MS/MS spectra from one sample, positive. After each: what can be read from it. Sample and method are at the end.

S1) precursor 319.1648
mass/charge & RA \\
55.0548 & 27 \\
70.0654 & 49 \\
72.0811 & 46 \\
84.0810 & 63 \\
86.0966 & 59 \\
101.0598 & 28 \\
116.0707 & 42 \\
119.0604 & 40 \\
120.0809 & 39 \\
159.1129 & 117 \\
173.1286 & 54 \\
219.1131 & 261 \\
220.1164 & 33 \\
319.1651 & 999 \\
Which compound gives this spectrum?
Ion C17H23N2O4+, likely [M+H]+ of C17H22N2O4; structure open. A better scan would help confirm this. Estimated probability 0.71. RT = 1.8 min.
Fragment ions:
m/z 55.0548 C4H7+
m/z 70.0654 C4H8N+
m/z 72.0811 C4H10N+
m/z 84.0810 C5H10N+
m/z 86.0966 C5H12N+
m/z 101.0598 C5H9O2+
m/z 116.0707 C5H10NO2+
m/z 119.0604 C7H7N2+
m/z 120.0809 C8H10N+
m/z 159.1129 C7H15N2O2+
m/z 173.1286 C8H17N2O2+
m/z 219.1131 C12H15N2O2+
m/z 319.1651 C17H23N2O4+ precursor

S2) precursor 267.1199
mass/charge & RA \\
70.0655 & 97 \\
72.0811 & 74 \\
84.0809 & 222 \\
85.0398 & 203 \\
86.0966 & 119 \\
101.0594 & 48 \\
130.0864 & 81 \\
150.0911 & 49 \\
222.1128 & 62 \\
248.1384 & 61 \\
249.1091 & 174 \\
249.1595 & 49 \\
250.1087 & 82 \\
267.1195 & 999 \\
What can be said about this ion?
Losses from the precursor: H2O to 249.1091. Tentative formulas, best first: C10H15N6O3+ (78% of fragment height). The first would be C10H14N6O3 as [M+H]+. Assuming C10H15N6O3+: fragment formulas: 249.1091 C10H13N6O2+, 130.0864 C6H12NO2+, 101.0594 C5H9O2+, 86.0966 C5H12N+, 85.0398 C3H5N2O+, 84.0809 C5H10N+, 72.0811 C4H10N+, 70.0655 C4H8N+. RT = 1.8 min

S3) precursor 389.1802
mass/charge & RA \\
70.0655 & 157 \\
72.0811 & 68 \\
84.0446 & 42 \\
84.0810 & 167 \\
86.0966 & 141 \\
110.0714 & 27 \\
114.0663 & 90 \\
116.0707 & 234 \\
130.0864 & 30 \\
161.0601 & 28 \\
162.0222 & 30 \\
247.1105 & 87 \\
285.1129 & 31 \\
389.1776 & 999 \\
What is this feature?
Low-mass fragments fit 116.0707 C5H10NO2+, 86.0966 C5H12N+, 84.0810 C5H10N+, 84.0446 C4H6NO+, 72.0811 C4H10N+, 70.0655 C4H8N+. RT = 1.8 min

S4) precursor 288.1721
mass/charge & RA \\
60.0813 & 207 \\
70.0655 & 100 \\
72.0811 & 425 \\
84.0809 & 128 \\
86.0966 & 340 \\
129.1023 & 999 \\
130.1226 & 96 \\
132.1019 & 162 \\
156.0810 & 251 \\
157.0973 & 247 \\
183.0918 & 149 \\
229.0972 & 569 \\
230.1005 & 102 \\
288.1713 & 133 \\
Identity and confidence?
Low-mass fragments fit 156.0810 C11H10N+, 86.0966 C5H12N+, 84.0809 C5H10N+, 72.0811 C4H10N+, 70.0655 C4H8N+, 60.0813 C3H10N+. RT = 1.8 min

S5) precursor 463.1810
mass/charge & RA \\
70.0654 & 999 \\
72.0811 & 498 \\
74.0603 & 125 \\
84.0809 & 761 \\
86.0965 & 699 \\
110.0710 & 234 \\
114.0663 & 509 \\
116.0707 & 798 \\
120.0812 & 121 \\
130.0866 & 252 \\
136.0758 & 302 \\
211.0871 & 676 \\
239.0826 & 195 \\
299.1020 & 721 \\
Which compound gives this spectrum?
Ion formula probably C19H28N4NaO8+. Another ion of the same compound would help confirm this. Estimated probability 0.76. RT = 1.8 min.
Fragment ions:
m/z 70.0654 C4H8N+
m/z 72.0811 C4H10N+
m/z 74.0603 C3H8NO+
m/z 84.0809 C5H10N+
m/z 86.0965 C5H12N+
m/z 110.0710 C5H8N3+
m/z 114.0663 C4H8N3O+
m/z 116.0707 C5H10NO2+
m/z 120.0812 C8H10N+
m/z 130.0866 C6H12NO2+
m/z 136.0758 C8H10NO+
m/z 211.0871 C13H11N2O+

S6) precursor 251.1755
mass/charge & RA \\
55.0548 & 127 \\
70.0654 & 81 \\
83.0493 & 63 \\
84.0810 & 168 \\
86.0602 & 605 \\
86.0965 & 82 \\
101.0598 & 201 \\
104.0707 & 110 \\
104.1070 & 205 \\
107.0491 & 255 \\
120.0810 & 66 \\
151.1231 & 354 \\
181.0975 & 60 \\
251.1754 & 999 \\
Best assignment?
Ion formula probably C14H23N2O2+. A better scan would help confirm this. Estimated probability 0.63. RT = 1.8 min.
Fragment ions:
m/z 55.0548 C4H7+
m/z 70.0654 C4H8N+
m/z 83.0493 C5H7O+
m/z 84.0810 C5H10N+
m/z 86.0602 C4H8NO+
m/z 86.0965 C5H12N+
m/z 101.0598 C5H9O2+
m/z 104.0707 C4H10NO2+
m/z 104.1070 C5H14NO+
m/z 107.0491 C7H7O+
m/z 120.0810 C8H10N+
m/z 151.1231 C9H15N2+
m/z 181.0975 C9H13N2O2+ (C5H10 lost)
m/z 251.1754 C14H23N2O2+ precursor

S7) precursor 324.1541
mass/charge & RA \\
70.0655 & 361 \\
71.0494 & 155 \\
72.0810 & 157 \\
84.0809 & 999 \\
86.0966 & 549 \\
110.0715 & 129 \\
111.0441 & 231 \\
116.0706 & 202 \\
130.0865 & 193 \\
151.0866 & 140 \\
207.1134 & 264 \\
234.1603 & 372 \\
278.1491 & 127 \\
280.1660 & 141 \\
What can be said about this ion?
Losses from the precursor: CO2 to 280.1660, CH2O2 to 278.1491. Low-mass fragments fit 116.0706 C5H10NO2+, 86.0966 C5H12N+, 84.0809 C5H10N+, 72.0810 C4H10N+, 70.0655 C4H8N+. Tentative formulas, best first: C15H22N3O5+ (96% of fragment height). RT = 1.8 min

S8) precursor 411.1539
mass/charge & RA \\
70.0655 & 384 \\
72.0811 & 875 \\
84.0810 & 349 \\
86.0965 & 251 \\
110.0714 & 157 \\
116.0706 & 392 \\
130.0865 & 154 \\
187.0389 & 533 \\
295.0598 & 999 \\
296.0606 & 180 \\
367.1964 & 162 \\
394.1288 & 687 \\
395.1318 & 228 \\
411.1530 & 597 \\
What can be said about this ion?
Losses from the precursor: NH3 to 394.1288. Tentative formulas, best first: C14H27N4O8S+ (91% of fragment height). Assuming C14H27N4O8S+: fragments: 394.1288 C14H24N3O8S+, 295.0598 C9H15N2O7S+, 130.0865 C6H12NO2+, 116.0706 C5H10NO2+, 110.0714 C5H8N3+, 86.0965 C5H12N+, 84.0810 C5H10N+, 72.0811 C4H10N+, 70.0655 C4H8N+. RT = 1.8 min

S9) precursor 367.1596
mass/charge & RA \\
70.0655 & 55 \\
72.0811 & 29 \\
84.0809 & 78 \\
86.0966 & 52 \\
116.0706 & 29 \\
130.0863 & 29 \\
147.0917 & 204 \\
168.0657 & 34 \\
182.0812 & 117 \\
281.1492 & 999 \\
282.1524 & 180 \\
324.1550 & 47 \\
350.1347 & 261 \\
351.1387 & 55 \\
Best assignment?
Ion formula probably C16H23N4O6+. A better scan would help confirm this. Estimated probability 0.77. RT = 1.8 min.
Fragment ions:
m/z 70.0655 C4H8N+
m/z 84.0809 C5H10N+
m/z 86.0966 C5H12N+
m/z 147.0917 C9H11N2+
m/z 182.0812 C9H12NO3+
m/z 281.1492 C14H21N2O4+ (C2H2N2O2 lost)
m/z 324.1550 C15H22N3O5+ (HNCO lost)
m/z 350.1347 C16H20N3O6+ (NH3 lost)

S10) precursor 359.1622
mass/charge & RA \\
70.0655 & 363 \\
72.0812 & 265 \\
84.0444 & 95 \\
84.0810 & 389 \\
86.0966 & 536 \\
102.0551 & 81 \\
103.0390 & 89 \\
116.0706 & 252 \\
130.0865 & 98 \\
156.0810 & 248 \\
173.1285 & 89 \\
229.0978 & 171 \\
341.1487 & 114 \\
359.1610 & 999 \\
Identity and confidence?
Low-mass fragments fit 156.0810 C11H10N+, 116.0706 C5H10NO2+, 103.0390 C4H7O3+, 102.0551 C4H8NO2+, 86.0966 C5H12N+, 84.0810 C5H10N+, 84.0444 C4H6NO+, 72.0812 C4H10N+, 70.0655 C4H8N+. Tentative formulas, best first: C19H23N2O5+ (97% of fragment height). RT = 1.8 min

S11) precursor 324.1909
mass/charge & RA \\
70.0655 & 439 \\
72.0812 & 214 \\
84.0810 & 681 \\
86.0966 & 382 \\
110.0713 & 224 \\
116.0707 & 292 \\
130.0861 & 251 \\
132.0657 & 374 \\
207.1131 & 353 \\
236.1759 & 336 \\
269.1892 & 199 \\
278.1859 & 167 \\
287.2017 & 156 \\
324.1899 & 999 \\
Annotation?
Ion formula probably C16H26N3O4+. May be an in-source fragment. Estimated probability 0.61. RT = 1.8 min.
Fragment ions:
m/z 70.0655 C4H8N+
m/z 72.0812 C4H10N+
m/z 84.0810 C5H10N+
m/z 86.0966 C5H12N+
m/z 110.0713 C5H8N3+
m/z 116.0707 C5H10NO2+
m/z 130.0861 C6H12NO2+
m/z 132.0657 C5H10NO3+
m/z 207.1131 C11H15N2O2+
m/z 236.1759 C13H22N3O+ (C3H4O3 lost)
m/z 278.1859 C15H24N3O2+ (CH2O2 lost)
m/z 324.1899 C16H26N3O4+ precursor

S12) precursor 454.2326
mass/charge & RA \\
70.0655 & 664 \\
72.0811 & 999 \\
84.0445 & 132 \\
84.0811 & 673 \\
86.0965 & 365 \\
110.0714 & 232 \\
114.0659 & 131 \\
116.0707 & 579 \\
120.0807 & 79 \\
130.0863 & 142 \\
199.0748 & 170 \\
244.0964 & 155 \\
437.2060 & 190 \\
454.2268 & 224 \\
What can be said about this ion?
Losses from the precursor: NH3 to 437.2060. Tentative formulas, best first: C25H32N3O5+ (100% of fragment height). The first would be C25H31N3O5 as [M+H]+. Assuming C25H32N3O5+: peaks explained: 437.2060 C25H29N2O5+, 244.0964 C14H14NO3+, 199.0748 C13H11O2+, 130.0863 C6H12NO2+, 120.0807 C8H10N+, 116.0707 C5H10NO2+, 114.0659 C4H8N3O+, 110.0714 C5H8N3+, 86.0965 C5H12N+, 84.0811 C5H10N+, 84.0445 C4H6NO+, 72.0811 C4H10N+, 70.0655 C4H8N+. RT = 1.8 min

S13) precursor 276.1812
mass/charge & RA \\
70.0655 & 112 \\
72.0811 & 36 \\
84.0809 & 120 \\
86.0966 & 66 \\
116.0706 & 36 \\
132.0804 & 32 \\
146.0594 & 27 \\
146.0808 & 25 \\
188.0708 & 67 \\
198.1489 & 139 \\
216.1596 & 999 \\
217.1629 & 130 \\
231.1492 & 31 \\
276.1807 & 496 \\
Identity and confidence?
Ion C13H26NO5+, likely [M+H]+ of C13H25NO5; structure open. Estimated probability 0.86. RT = 1.8 min.
Fragment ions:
m/z 70.0655 C4H8N+
m/z 84.0809 C5H10N+
m/z 86.0966 C5H12N+
m/z 198.1489 C11H20NO2+ (C2H6O3 lost)
m/z 216.1596 C11H22NO3+ (C2H4O2 lost)
m/z 276.1807 C13H26NO5+ precursor

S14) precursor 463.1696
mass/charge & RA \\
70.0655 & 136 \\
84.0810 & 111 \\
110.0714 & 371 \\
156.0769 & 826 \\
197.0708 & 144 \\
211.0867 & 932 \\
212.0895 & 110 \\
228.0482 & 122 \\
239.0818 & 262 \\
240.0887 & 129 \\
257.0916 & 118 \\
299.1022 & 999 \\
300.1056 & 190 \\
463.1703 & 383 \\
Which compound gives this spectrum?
Reads as metal adduct ion. Estimated probability 0.65. RT = 1.8 min

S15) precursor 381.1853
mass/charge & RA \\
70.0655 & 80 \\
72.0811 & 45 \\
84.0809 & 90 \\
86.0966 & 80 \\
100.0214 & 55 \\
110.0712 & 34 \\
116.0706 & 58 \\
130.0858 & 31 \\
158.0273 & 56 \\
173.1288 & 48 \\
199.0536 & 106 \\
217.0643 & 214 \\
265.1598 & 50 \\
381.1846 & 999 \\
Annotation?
Low-mass fragments fit 116.0706 C5H10NO2+, 86.0966 C5H12N+, 84.0809 C5H10N+, 72.0811 C4H10N+, 70.0655 C4H8N+. RT = 1.8 min

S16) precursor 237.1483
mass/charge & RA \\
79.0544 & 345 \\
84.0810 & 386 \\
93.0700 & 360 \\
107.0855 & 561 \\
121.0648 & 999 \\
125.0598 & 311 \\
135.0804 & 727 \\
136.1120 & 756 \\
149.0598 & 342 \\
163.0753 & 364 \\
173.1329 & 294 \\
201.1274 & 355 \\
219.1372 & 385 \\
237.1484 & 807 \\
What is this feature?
Losses from the precursor: H2O to 219.1372, 2 H2O to 201.1274, CH2O2 + H2O to 173.1329. Low-mass fragments fit 173.1329 C13H17+, 107.0855 C8H11+, 93.0700 C7H9+, 84.0810 C5H10N+, 79.0544 C6H7+. RT = 1.8 min

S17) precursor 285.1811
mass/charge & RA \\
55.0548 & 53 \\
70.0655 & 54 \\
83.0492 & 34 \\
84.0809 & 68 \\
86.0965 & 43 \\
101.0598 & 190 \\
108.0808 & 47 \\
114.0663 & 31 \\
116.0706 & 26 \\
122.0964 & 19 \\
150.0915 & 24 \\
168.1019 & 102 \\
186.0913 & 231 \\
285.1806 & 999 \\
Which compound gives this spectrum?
Ion formula probably C14H25N2O4+. Estimated probability 0.58. RT = 1.9 min.
Fragment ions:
m/z 55.0548 C4H7+
m/z 70.0655 C4H8N+
m/z 83.0492 C5H7O+
m/z 84.0809 C5H10N+
m/z 86.0965 C5H12N+
m/z 101.0598 C5H9O2+
m/z 108.0808 C7H10N+
m/z 116.0706 C5H10NO2+
m/z 122.0964 C8H12N+
m/z 150.0915 C9H12NO+
m/z 168.1019 C9H14NO2+
m/z 186.0913 C12H12NO+ (C2H13NO3 lost)
m/z 285.1806 C14H25N2O4+ precursor
Ranked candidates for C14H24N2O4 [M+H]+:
O=C(O)CCCCN=CCCC=NCCCCC(=O)O (in silico) (0.13)
other (0.87)

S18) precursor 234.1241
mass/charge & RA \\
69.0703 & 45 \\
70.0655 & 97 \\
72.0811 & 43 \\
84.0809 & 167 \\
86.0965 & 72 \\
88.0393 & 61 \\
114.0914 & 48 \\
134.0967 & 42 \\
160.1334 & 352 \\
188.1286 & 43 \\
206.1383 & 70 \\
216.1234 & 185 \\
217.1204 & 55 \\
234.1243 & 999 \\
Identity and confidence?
Ion formula probably C12H16N3O2+. A better scan would help confirm this. Estimated probability 0.76. RT = 1.9 min.
Fragment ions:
m/z 69.0703 C5H9+
m/z 70.0655 C4H8N+
m/z 72.0811 C4H10N+
m/z 84.0809 C5H10N+
m/z 86.0965 C5H12N+
m/z 88.0393 C3H6NO2+
m/z 114.0914 C6H12NO+
m/z 134.0967 C9H12N+
m/z 217.1204 C12H15N3O+•
m/z 234.1243 C12H16N3O2+ precursor

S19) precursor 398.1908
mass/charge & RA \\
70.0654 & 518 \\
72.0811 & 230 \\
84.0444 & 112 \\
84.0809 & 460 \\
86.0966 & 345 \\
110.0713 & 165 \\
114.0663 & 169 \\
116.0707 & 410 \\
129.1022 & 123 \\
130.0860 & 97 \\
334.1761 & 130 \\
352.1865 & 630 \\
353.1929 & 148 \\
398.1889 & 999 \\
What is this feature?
Losses from the precursor: CH2O2 to 352.1865, CH2O2 + H2O to 334.1761. Low-mass fragments fit 116.0707 C5H10NO2+, 86.0966 C5H12N+, 84.0809 C5H10N+, 84.0444 C4H6NO+, 72.0811 C4H10N+, 70.0654 C4H8N+. Tentative formulas, best first: C18H28N3O7+ (97% of fragment height). RT = 1.9 min

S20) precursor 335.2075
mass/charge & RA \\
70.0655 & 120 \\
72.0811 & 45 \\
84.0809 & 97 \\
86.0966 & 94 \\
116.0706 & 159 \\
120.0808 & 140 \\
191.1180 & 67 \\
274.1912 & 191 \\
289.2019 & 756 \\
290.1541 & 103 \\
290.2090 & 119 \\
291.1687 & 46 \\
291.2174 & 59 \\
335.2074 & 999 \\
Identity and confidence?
Ion formula probably C17H27N4O3+. A better scan would help confirm this. Estimated probability 0.80. RT = 1.9 min.
Fragment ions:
m/z 70.0655 C4H8N+
m/z 72.0811 C4H10N+
m/z 84.0809 C5H10N+
m/z 86.0966 C5H12N+
m/z 116.0706 C5H10NO2+
m/z 120.0808 C8H10N+
m/z 191.1180 C11H15N2O+
m/z 274.1912 C16H24N3O+ (CH3NO2 lost)
m/z 289.2019 C16H25N4O+ (CH2O2 lost)
m/z 290.2090 C16H26N4O+•
m/z 291.1687 C16H23N2O3+ (CH4N2 lost)
m/z 291.2174 C16H27N4O+ (CO2 lost)
m/z 335.2074 C17H27N4O3+ precursor

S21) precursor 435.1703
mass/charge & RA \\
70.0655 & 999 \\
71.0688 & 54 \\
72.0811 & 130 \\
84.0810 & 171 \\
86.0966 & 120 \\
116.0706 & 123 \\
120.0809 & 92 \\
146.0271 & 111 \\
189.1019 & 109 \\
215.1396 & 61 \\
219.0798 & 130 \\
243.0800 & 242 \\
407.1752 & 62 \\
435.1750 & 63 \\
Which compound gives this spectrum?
Tentative formulas, best first: C20H27N4O5S+ (93% of fragment height). The first would be C20H26N4O5S as [M+H]+. Assuming C20H27N4O5S+: peaks explained: 407.1752 C19H27N4O4S+, 215.1396 C10H19N2O3+, 189.1019 C11H13N2O+, 146.0271 C5H8NO2S+, 120.0809 C8H10N+, 116.0706 C5H10NO2+, 86.0966 C5H12N+, 84.0810 C5H10N+, 72.0811 C4H10N+, 70.0655 C4H8N+. RT = 1.9 min

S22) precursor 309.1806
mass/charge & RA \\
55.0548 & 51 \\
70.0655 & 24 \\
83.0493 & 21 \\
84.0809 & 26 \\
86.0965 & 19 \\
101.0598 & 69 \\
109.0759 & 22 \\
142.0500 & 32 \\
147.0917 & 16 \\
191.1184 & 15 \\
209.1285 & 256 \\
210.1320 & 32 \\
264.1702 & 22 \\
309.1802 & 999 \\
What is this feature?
Ion C16H25N2O4+, likely [M+H]+ of C16H24N2O4; structure open. A better scan would help confirm this. Estimated probability 0.72. RT = 1.9 min.
Fragment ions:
m/z 55.0548 C4H7+
m/z 70.0655 C4H8N+
m/z 83.0493 C5H7O+
m/z 84.0809 C5H10N+
m/z 86.0965 C5H12N+
m/z 101.0598 C5H9O2+
m/z 109.0759 C6H9N2+
m/z 142.0500 C6H8NO3+
m/z 147.0917 C9H11N2+
m/z 191.1184 C11H15N2O+
m/z 209.1285 C11H17N2O2+
m/z 309.1802 C16H25N2O4+ precursor

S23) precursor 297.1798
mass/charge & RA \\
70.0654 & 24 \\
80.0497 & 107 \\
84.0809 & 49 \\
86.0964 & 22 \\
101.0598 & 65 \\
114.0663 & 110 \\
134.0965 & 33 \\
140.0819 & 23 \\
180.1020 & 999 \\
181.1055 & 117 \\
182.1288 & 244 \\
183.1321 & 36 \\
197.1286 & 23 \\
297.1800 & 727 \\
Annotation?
Low-mass fragments fit 80.0497 C5H6N+. Tentative formulas, best first: C15H25N2O4+ (66% of fragment height). RT = 1.9 min

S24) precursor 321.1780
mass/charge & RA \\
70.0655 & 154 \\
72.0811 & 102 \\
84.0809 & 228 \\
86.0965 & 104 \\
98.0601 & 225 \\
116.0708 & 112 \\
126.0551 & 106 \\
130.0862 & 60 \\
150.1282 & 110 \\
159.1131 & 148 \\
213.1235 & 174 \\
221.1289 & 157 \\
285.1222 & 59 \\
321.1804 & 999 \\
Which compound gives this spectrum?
Low-mass fragments fit 150.1282 C10H16N+, 116.0708 C5H10NO2+, 86.0965 C5H12N+, 84.0809 C5H10N+, 72.0811 C4H10N+, 70.0655 C4H8N+. RT = 1.9 min

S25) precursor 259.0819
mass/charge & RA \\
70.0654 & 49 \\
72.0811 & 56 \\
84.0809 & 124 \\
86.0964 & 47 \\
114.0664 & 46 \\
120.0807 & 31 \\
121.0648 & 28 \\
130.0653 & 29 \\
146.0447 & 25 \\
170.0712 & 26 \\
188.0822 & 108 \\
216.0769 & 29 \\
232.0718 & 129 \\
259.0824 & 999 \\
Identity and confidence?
Ion formula probably C12H11N4O3+. A better scan would help confirm this. RT = 1.9 min

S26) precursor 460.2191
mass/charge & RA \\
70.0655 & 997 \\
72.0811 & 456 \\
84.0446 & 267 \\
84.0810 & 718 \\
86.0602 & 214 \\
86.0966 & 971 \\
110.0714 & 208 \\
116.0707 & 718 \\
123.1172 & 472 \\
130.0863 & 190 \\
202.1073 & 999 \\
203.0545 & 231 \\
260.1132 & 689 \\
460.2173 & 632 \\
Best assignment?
Ion formula probably C21H34NO10+. Estimated probability 0.52. RT = 1.9 min.
Fragment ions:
m/z 70.0655 C4H8N+
m/z 72.0811 C4H10N+
m/z 84.0446 C4H6NO+
m/z 84.0810 C5H10N+
m/z 86.0602 C4H8NO+
m/z 86.0966 C5H12N+
m/z 116.0707 C5H10NO2+
m/z 123.1172 C9H15+
m/z 130.0863 C6H12NO2+
m/z 202.1073 C9H16NO4+
m/z 203.0545 C8H11O6+
m/z 260.1132 C11H18NO6+
m/z 460.2173 C21H34NO10+ precursor

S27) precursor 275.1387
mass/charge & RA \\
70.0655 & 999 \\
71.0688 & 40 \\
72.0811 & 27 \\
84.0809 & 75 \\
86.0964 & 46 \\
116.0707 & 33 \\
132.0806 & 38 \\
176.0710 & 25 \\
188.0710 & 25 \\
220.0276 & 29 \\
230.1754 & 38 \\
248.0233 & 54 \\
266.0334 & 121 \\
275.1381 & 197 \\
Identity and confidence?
Ion C15H19N2O3+, likely [M+H]+ of C15H18N2O3; structure open. A better scan would help confirm this. Estimated probability 0.83. RT = 1.9 min.
Fragment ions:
m/z 70.0655 C4H8N+
m/z 84.0809 C5H10N+
m/z 86.0964 C5H12N+
m/z 275.1381 C15H19N2O3+ precursor

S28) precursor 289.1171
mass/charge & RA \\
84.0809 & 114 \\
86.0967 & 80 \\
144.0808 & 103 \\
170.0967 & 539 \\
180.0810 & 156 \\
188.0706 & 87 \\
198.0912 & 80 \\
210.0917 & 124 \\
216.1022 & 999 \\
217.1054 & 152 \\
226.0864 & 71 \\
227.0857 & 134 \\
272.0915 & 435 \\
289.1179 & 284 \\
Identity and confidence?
[M+H]+ of C15H16N2O4; best candidate, uncertain: O=C(O)CCC1NC(C(=O)O)Cc2c1[nH]c1ccccc21. Likely class: Harmala alkaloids. Estimated probability 0.56. RT = 1.9 min.
Fragment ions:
m/z 84.0809 C5H10N+
m/z 86.0967 C5H12N+
m/z 144.0808 C10H10N+
m/z 170.0967 C12H12N+
m/z 180.0810 C13H10N+
m/z 188.0706 C11H10NO2+
m/z 198.0912 C13H12NO+ (C2H5NO3 lost)
m/z 210.0917 C14H12NO+ (CH5NO3 lost)
m/z 216.1022 C13H14NO2+ (C2H3NO2 lost)
m/z 226.0864 C14H12NO2+ (CH5NO2 lost)
m/z 272.0915 C15H14NO4+ (NH3 lost)
m/z 289.1179 C15H17N2O4+ precursor
Ranked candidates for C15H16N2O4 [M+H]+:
O=C(O)CCC1NC(C(=O)O)Cc2c1[nH]c1ccccc21 (0.56)
O=C(O)CCC1(C(=O)O)NCCc2c1[nH]c1ccccc21 (0.04)
other (0.40)

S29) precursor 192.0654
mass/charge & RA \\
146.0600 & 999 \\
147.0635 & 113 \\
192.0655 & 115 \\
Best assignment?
[M+H]+ of C10H9NO3; best candidate, uncertain: 5-hydroxyindole-3-acetic acid, O=C(O)Cc1c[nH]c2ccc(O)cc12. Estimated probability 0.52. RT = 1.9 min.
Fragment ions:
m/z 146.0600 C9H8NO+ (CH2O2 lost)
m/z 192.0655 C10H10NO3+ precursor
Ranked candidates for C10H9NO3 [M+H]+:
5-hydroxyindole-3-acetic acid, O=C(O)Cc1c[nH]c2ccc(O)cc12 (0.52)
(2-oxo-2,3-dihydro-1H-indol-3-yl)acetic acid, O=C(O)CC1C(O)=Nc2ccccc21 (0.04)
other (0.44)

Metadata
Sample origin: Mus musculus
Instrument: Q Exactive
Preparation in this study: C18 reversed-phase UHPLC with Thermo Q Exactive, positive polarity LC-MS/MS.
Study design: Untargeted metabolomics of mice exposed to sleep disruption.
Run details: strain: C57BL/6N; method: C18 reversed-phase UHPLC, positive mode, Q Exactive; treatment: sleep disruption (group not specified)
Title: ONR MouseStudy
Keywords: Sleep disruption
